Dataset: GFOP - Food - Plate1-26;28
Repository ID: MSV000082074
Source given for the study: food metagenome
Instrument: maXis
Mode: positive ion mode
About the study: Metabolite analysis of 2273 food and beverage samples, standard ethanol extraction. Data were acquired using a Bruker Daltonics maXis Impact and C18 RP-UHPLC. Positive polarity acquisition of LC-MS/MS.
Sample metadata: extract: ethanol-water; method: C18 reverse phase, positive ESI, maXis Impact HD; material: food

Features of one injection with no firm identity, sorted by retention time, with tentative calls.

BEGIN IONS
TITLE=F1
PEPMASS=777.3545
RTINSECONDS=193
85.065 39
131.086 37
149.096 58 C10H13O+
163.111 35
167.107 69 C10H15O2+
191.106 177 C12H15O2+
207.137 31
209.117 415 C12H17O3+
210.122 50
227.128 999 C12H19O4+
228.131 127
END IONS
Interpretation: Ion formula probably C36H57O18+. Estimated probability 0.73.
Ranked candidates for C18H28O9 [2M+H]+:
12:4+3O fatty acyl hexoside, O=C(O)CC1CCC(=O)C1CC=CCCOC1OC(CO)C(O)C(O)C1O: 30%
CC=CC(CC1C(=O)CCC1CC(=O)O)OC1OC(CO)C(O)C(O)C1O: 8%
other: 62%

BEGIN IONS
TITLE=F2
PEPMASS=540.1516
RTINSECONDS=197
135.044 414 C8H7O2+
139.039 999 C7H7O3+
162.055 719 C9H8NO2+
163.040 300 C9H7O3+
180.065 157 C9H10NO3+
181.050 546 C9H9O4+
235.076 289 C16H11O2+
237.054 133
251.069 241
253.084 181
263.071 338 C17H11O3+
279.066 565 C17H11O4+
280.072 141
281.081 352 C17H13O4+
297.075 133
307.058 170
325.070 211 C18H13O6+
360.106 225 C15H20O10+•
END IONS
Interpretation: Ion formula probably C27H26NO11+. Class: 2-arylbenzofuran flavonoids. Estimated probability 0.88.

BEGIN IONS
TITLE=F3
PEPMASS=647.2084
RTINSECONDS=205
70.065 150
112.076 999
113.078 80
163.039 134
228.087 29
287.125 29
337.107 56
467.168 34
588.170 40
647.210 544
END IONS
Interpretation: Small ions: 112.076 C6H10NO+, 70.065 C4H8N+. Commonly read as 70.065 (proline immonium), though other structures fit. No confident formula. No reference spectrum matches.

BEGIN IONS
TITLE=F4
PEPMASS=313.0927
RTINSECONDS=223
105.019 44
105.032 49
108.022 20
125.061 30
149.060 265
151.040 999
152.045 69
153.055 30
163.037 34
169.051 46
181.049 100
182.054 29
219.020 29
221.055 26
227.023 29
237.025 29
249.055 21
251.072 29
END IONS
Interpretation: Losses from the precursor: C5H8O4 to 181.049, C6H10O5 to 151.040. No confident formula. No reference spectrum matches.

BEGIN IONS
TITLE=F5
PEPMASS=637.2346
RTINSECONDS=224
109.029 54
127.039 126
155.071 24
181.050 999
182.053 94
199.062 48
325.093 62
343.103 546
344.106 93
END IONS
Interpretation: Small ions: 127.039 C6H7O3+, 109.029 C6H5O2+. No confident formula. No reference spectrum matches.

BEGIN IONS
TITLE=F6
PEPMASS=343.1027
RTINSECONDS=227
137.024 80 C7H5O3+
142.032 83
153.053 60
158.996 55
163.042 52
163.074 50
181.050 999 C9H9O4+ loss of C6H10O5
182.054 120
205.068 48
223.077 112
233.061 126
234.991 59
249.054 151
251.073 87
267.065 66
277.050 53
279.063 81
295.056 66
END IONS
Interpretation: Likely formula C15H18O9 ([M+H]+, ion C15H19O9+). Estimated probability 0.77.

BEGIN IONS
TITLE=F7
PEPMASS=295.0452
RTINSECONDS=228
89.036 27
117.034 83 C8H5O+ loss of C5H6O7
135.044 345 C8H7O2+ loss of C5H4O6
136.048 26
145.029 197 C9H5O2+ loss of C4H6O6
163.039 999 C9H7O3+ loss of C4H4O5
164.043 98
255.016 31
273.029 40
END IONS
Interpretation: The ion is C13H11O8+. Class: Cinnamic acids and derivatives. Estimated probability 1.00.
Ranked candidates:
caftaric acid, O=C(C=Cc1ccc(O)c(O)c1)OC(C(=O)O)C(O)C(=O)O as [M+H-H2O]+: 30%
O=C(O)C=C(OC(=O)C=Cc1ccc(O)c(O)c1)C(=O)O as [M+H]+ (in silico): 8%
other: 62%

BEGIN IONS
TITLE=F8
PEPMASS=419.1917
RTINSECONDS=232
85.029 105 C4H5O2+
87.008 74 C3H3O3+
93.070 51 C7H9+
95.086 52 C7H11+
97.029 74 C5H5O2+
105.018 82 C3H5O4+
107.085 117 C8H11+
109.029 94 C6H5O2+
109.102 137 C8H13+
127.039 260 C6H7O3+
135.117 524 C10H15+
136.121 79
145.050 149 C6H9O4+
153.128 999 C10H17O+
154.131 112
159.029 163 C6H7O5+
231.050 75 C9H11O7+ loss of C10H20O3
287.055 132
END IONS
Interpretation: Likely formula C19H30O10 ([M+H]+, ion C19H31O10+). Estimated probability 0.73.
Ranked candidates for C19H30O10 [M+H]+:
CC(C)C1=CC(OC2OC(COC(=O)CC(=O)O)C(O)C(O)C2O)C(C)(O)CC1: 7%
CC(C)C1=C(OC2OC(COC(=O)CC(=O)O)C(O)C(O)C2O)CC(C)(O)CC1: 5%
other: 88%

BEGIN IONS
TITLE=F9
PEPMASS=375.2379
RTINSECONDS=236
95.085 70 C7H11+
97.101 21
107.085 89 C8H11+
109.101 41 C8H13+
111.081 39
121.101 268 C9H13+
122.106 28
125.097 40
135.116 89
137.132 111 C10H17+
149.133 60 C11H17+
163.040 35
177.164 999 C13H21+ loss of C6H14O7
178.168 76
195.175 142 C13H23O+ loss of C6H12O6
196.179 20
213.185 49 C13H25O2+ loss of C6H10O5
END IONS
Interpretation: [M+H]+ of C19H34O7; a weak lead is Tsangane L 3-glucoside, CC1=C(CCC(C)O)C(C)(C)CC(OC2OC(CO)C(O)C(O)C2O)C1 or something close to it. Class: Prenol lipids. Estimated probability 0.65.
Ranked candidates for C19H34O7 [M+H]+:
Tsangane L 3-glucoside, CC1=C(CCC(C)O)C(C)(C)CC(OC2OC(CO)C(O)C(O)C2O)C1: 34%
CC1=C(CCC(C)OC2OC(CO)C(O)C(O)C2O)C(C)(C)CC(O)C1: 12%
other: 54%

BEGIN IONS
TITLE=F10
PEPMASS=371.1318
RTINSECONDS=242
107.087 120
121.100 145 C9H13+
125.094 91 C6H14NaO+
133.102 221 C10H13+
135.083 117
137.094 299 C7H14NaO+
149.095 135
149.132 265 C11H17+
151.111 991 C10H15O+
152.114 106
163.148 118 C12H19+
165.127 87 C11H17O+
173.134 142
191.143 514 C13H19O+ loss of C2H5NaO8
209.153 375 C13H21O2+ loss of C2H3NaO7
285.131 148 C12H22NaO6+ loss of C3H2O3
327.140 312
371.132 999 C15H24NaO9+ precursor
END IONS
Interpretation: Ion formula probably C15H24NaO9+. Estimated probability 0.52.

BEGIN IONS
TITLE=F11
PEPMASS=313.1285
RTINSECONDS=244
105.034 256 C7H5O+
139.075 66 C8H11O2+ loss of C7H10O5
149.060 999 C9H9O2+ loss of C6H12O5
150.062 57
151.036 54
162.055 66
163.040 125 C9H7O3+ loss of C6H14O4
223.075 77 C15H11O2+ loss of H10O5
255.026 62
END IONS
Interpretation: Likely formula C15H20O7 ([M+H]+, ion C15H21O7+). Estimated probability 0.84.
Ranked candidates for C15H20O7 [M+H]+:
2-[2-[2-(2-benzoyloxyethoxy)ethoxy]ethoxy]acetic acid, O=C(O)COCCOCCOCCOC(=O)c1ccccc1: 19%
other: 81%

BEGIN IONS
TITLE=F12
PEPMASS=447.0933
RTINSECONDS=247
135.042 91
163.038 326
255.015 129
271.060 999 C15H11O5+ loss of C6H8O6
272.062 121
273.028 148
273.073 56
287.055 315 C15H11O6+ loss of C6H8O5
303.051 44 C15H11O7+ loss of C6H8O4
END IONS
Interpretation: Likely formula C21H18O11 ([M+H]+, ion C21H19O11+). This scan alone may not settle the call. Estimated probability 0.83.
Ranked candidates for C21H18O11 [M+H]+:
O=C(O)C1OC(Oc2cc(O)c3c(=O)c(-c4ccc(O)cc4)coc3c2)C(O)C(O)C1O: 15%
other: 85%

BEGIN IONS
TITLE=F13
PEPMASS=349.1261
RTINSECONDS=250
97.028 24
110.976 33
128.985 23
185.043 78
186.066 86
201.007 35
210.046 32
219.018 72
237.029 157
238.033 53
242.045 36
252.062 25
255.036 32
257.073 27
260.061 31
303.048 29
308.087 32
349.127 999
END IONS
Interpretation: Small ions: 97.028 C5H5O2+. No confident formula. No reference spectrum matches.

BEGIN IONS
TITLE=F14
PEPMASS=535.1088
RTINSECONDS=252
109.029 29
127.039 43 C6H7O3+
145.049 22
159.030 34
163.041 31
287.055 999 C15H11O6+
288.058 163
289.060 20
349.127 26
350.128 43
532.189 124
533.187 27
END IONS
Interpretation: [M+H]+ of C24H22O14; a weak lead is UNII-Y21Y84KXUM, O=C(O)CC(=O)OCC1OC(Oc2c(-c3ccc(O)cc3)oc3cc(O)cc(O)c3c2=O)C(O)C(O)C1O or something close to it. Class: Flavonoids. Estimated probability 0.66.
Ranked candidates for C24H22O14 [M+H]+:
UNII-Y21Y84KXUM, O=C(O)CC(=O)OCC1OC(Oc2c(-c3ccc(O)cc3)oc3cc(O)cc(O)c3c2=O)C(O)C(O)C1O: 66%
other: 34%

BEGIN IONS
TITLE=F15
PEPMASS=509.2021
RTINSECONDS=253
97.030 28
121.029 999 C7H5O2+
122.031 74
127.039 42 C6H7O3+
139.039 308 C7H7O3+
140.042 83
145.026 26
149.096 32
163.039 93 C9H7O3+
163.112 27
167.105 26
177.057 59
191.114 36
209.120 73
227.126 55
265.071 140 C13H13O6+
283.081 232 C13H15O7+
284.083 31
END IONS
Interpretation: Likely formula C25H32O11 ([M+H]+, ion C25H33O11+). Class: Fatty Acyls. Estimated probability 0.85.
Ranked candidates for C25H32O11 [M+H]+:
O=C(O)CC1CCC(=O)C1CC=CCCOC1OC(COC(=O)c2ccc(O)cc2)C(O)C(O)C1O (in silico): 17%
other: 83%
